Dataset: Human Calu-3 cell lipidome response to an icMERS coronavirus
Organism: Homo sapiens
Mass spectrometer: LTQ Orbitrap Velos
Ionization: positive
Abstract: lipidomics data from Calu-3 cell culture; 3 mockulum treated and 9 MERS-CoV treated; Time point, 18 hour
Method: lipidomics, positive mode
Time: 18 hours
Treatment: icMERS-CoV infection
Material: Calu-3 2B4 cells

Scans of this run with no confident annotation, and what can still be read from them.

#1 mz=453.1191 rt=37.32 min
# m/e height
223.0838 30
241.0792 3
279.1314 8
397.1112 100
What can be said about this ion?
Formula candidates: C16H22N4NaO10+ (83% of fragment height). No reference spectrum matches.

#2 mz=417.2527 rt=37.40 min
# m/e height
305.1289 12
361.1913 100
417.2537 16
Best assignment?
C25H38O3P+; most likely C25H37O3P as [M+H]+. No structure assigned. Likely class: Benzene and substituted derivatives. This scan alone may not settle the call. (p = 0.84).
Structure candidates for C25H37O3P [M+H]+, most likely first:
CC(C)(C)c1ccc(OP(C)(=O)Oc2ccc(C(C)(C)C)cc2C(C)(C)C)cc1 (in silico) (0.06)
Cc1ccc(OP(O)Oc2ccc(C(C)(C)C)cc2C(C)(C)C)c(C(C)(C)C)c1 (0.04)
Cc1cc(C(C)(C)C)ccc1OP(O)Oc1ccc(C(C)(C)C)cc1C(C)(C)C (0.03)
none of these (0.87)
Peak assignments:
305.1289: C17H22O3P+ (C8H16 lost)
361.1913: C21H30O3P+ (C4H8 lost)
417.2537: C25H38O3P+ (precursor)

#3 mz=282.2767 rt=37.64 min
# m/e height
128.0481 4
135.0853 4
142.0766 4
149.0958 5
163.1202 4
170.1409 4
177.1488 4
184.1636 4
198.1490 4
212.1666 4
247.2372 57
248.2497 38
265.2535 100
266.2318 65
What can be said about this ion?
Best ion formula, uncertain: C18H36NO+.

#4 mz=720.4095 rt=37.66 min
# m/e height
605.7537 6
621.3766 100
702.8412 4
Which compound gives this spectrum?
Formula: undetermined. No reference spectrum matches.

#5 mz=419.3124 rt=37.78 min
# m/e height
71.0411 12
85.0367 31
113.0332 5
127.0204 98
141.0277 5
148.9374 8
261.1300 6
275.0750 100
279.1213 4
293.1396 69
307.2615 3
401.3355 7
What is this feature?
The ion is C26H43O4+. This scan alone may not settle the call. Much of the strong signal is not assigned to this ion.

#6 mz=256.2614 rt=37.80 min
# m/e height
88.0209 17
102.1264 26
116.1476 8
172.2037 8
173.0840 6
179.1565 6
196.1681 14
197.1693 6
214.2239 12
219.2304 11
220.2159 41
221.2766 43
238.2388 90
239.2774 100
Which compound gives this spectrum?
Best ion formula, uncertain: C16H34NO+. Much of the strong signal is not assigned to this ion.

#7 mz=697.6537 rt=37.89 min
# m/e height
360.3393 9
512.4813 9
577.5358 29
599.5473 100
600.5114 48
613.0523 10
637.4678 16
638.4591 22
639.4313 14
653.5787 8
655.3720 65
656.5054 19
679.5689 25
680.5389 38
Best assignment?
The ion is C44H86N2NaO2+. Another ion of the same compound would help confirm this. Much of the strong signal is not assigned to this ion.

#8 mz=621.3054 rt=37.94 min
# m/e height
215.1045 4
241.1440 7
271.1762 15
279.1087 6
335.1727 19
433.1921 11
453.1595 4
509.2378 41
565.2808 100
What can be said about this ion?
C33H51O7P2+; most likely C33H50O7P2 as [M+H]+. No structure assigned. Likely class: Benzene and substituted derivatives. This scan alone may not settle the call. (p = 0.89).
Structure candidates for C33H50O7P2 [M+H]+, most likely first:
CC(C)(C)c1ccc(OP2OCC3(CO2)COP(=O)(Oc2ccc(C(C)(C)C)cc2C(C)(C)C)OC3)c(C(C)(C)C)c1 (0.29)
CC(C)(C)c1ccc(OP2(=O)OCC3(CO2)COP(=O)(c2ccc(C(C)(C)C)cc2C(C)(C)C)OC3)c(C(C)(C)C)c1 (in silico) (0.03)
none of these (0.68)
Peak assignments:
335.1727: C12H33O6P2+
453.1595: C22H31O6P2+ (C11H20O lost)
565.2808: C30H47O6P2+ (C3H4O lost)

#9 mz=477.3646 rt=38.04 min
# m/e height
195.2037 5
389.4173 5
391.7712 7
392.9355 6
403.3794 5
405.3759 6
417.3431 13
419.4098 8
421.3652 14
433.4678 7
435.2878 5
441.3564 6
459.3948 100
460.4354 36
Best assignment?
Best ion formula, uncertain: C28H49N2O4+. This scan alone may not settle the call.

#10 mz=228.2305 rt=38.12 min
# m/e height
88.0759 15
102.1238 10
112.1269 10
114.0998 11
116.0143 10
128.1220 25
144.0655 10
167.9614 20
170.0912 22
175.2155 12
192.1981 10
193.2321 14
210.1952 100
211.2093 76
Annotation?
Best ion formula, uncertain: C14H30NO+. Much of the strong signal is not assigned to this ion.

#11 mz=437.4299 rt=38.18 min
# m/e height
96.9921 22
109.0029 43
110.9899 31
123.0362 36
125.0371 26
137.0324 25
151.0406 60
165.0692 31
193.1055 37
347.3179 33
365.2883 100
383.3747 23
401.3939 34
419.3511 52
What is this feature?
The ion is C29H57O2+. This scan alone may not settle the call. Much of the strong signal is not assigned to this ion.

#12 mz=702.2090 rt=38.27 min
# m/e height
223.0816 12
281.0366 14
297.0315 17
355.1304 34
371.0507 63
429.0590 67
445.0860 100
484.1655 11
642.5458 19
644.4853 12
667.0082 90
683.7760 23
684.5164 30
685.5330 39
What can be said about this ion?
Likely siloxane background ion. This scan alone may not settle the call. (p = 0.93)

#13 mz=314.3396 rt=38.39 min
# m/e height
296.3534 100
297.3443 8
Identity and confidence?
Best ion formula, uncertain: C20H44NO+. This scan alone may not settle the call.

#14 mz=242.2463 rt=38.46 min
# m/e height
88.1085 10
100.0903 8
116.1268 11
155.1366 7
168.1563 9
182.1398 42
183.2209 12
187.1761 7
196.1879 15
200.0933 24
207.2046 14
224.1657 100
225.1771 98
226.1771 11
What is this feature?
Best ion formula, uncertain: C15H32NO+. This scan alone may not settle the call. Much of the strong signal is not assigned to this ion.

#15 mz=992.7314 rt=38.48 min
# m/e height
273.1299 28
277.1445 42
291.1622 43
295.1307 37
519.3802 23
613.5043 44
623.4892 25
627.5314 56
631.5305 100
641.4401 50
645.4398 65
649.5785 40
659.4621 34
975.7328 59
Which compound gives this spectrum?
Best ion formula, uncertain: C57H102NO12+. This scan alone may not settle the call. (p = 0.72).
Peak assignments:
277.1445: C19H19NO+•
295.1307: C19H19O3+
519.3802: C35H51O3+
623.4892: C40H65NO4+•
627.5314: C41H71O4+
645.4398: C34H63NO10+•
649.5785: C44H75NO2+•
975.7328: C57H101NO11+•

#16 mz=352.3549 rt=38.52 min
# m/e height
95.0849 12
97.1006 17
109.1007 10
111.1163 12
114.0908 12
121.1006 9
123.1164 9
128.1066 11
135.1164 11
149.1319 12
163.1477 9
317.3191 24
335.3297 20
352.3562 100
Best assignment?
Tentatively the lipid FA 23:1 amide (C23H45NO, [M+H]+). (p = 0.69).
Peak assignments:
95.0849: C7H11+
97.1006: C7H13+
109.1007: C8H13+
111.1163: C8H15+
114.0908: C6H12NO+
121.1006: C9H13+
123.1164: C9H15+
128.1066: C7H14NO+
135.1164: C10H15+
149.1319: C11H17+
163.1477: C12H19+ (C11H27NO lost)
317.3191: C23H41+ (H2O + NH3 lost)
335.3297: C23H43O+ (NH3 lost)
352.3562: C23H46NO+ (precursor)

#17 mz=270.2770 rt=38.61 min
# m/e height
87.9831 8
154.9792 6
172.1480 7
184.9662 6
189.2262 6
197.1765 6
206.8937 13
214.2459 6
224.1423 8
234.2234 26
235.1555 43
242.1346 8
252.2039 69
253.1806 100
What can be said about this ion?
Best ion formula, uncertain: C17H36NO+. Much of the strong signal is not assigned to this ion.

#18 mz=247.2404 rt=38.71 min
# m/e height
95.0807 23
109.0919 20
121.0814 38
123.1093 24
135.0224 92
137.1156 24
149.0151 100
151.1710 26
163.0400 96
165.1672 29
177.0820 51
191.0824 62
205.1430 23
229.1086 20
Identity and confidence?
The ion is C18H31+. This scan alone may not settle the call. Much of the strong signal is not assigned to this ion.

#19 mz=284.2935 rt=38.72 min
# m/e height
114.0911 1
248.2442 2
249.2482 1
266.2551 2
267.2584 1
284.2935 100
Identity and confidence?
The ion is C18H38NO+. This scan alone may not settle the call.

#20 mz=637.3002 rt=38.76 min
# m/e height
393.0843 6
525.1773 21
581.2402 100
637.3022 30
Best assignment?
Neutral losses: C4H8 to 581.2402. Formula candidates: C33H49O10S+ (94% of fragment height). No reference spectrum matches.

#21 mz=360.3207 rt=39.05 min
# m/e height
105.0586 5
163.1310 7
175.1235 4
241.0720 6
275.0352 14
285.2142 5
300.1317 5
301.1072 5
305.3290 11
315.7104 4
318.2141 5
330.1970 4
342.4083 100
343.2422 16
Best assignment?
The ion is C22H43NNaO+. Another ion of the same compound would help confirm this.

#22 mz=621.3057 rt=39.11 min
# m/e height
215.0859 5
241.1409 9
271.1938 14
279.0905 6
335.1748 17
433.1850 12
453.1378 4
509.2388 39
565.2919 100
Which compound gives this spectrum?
The ion is C33H51O7P2+. This scan alone may not settle the call. Much of the strong signal is not assigned to this ion.

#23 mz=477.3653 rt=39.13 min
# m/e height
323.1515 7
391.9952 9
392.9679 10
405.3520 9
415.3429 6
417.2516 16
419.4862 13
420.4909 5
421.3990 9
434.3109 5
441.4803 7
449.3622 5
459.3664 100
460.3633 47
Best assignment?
Best ion formula, uncertain: C28H49N2O4+. This scan alone may not settle the call.

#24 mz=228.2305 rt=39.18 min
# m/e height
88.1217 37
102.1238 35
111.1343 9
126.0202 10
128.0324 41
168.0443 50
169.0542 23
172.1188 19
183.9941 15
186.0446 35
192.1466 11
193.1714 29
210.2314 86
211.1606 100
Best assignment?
Best ion formula, uncertain: C14H30NO+. This scan alone may not settle the call. Much of the strong signal is not assigned to this ion.

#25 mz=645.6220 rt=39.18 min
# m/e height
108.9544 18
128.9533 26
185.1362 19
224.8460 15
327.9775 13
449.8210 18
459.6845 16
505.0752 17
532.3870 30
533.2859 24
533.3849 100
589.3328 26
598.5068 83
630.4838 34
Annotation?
Best ion formula, uncertain: C40H82N2NaO2+. Another ion of the same compound would help confirm this.

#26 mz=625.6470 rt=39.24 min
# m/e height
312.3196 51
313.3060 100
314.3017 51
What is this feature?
Best ion formula, uncertain: C40H83N2O2+. What was isolated is the M+2 isotope of that ion.

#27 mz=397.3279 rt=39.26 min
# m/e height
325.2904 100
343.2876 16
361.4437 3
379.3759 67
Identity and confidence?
The ion is C24H45O4+. This scan alone may not settle the call.

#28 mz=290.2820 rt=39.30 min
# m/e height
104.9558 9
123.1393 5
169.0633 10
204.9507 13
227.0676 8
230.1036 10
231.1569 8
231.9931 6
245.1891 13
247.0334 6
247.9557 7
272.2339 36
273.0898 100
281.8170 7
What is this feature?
Best ion formula, uncertain: C20H36N+.

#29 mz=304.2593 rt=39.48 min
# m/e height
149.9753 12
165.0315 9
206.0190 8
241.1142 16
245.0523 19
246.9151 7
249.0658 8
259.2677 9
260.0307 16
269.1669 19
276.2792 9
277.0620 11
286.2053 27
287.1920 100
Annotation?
Best ion formula, uncertain: C18H35NNaO+. Another ion of the same compound would help confirm this. Much of the strong signal is not assigned to this ion.
